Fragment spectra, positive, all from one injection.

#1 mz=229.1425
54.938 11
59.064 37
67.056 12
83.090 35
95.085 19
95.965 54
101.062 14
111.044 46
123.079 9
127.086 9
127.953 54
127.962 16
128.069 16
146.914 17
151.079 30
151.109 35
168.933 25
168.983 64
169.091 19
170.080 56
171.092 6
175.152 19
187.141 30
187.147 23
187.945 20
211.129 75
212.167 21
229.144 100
By mass alone: 95.085 C7H11+. Observed at 1.3 min.

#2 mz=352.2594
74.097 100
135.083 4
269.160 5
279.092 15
Formula candidates: C19H34N3O3+ (score 0.13, explains 46%). By mass alone: 74.097 C4H12N+. Observed at 2.3 min.

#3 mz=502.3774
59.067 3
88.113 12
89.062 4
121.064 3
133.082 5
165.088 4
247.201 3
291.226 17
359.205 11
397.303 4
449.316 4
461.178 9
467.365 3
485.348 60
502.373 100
Neutral losses: NH3 to 485.348. By mass alone: 88.113 C5H14N+. Observed at 2.3 min.

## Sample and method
Study design: Huh-7 (HuH-7 Lok) hepatoma cells with stable overexpression or shRNA knockdown of NAFLD-associated genes (GCKR, PPP1R3B, TM6SF2) were lipid-starved and loaded with oleic acid. Untargeted lipidomics compares each modified line with its vector or non-targeting control.
Material: lipid standard mixture
Method: positive mode QTOF lipidomics
Run type: standard
Study: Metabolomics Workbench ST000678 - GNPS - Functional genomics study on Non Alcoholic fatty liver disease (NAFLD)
